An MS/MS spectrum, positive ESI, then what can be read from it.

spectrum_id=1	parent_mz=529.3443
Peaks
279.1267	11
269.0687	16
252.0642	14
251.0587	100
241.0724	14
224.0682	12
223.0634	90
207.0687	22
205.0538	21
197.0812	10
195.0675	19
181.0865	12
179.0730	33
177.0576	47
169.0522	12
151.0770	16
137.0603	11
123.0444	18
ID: By mass alone: 151.0770 C9H11O2+. Eluted at 8.3 min.

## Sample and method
Organism or sample type: Homo sapiens
Acquired on: maXis
Study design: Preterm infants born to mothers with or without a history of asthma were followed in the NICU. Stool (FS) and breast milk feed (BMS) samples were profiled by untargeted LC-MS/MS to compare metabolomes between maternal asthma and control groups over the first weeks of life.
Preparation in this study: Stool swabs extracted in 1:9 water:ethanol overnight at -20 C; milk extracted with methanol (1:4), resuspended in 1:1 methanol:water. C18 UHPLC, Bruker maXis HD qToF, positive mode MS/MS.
Clinical group: preterm infant
Method: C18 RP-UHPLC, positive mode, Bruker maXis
Material: infant stool
Project: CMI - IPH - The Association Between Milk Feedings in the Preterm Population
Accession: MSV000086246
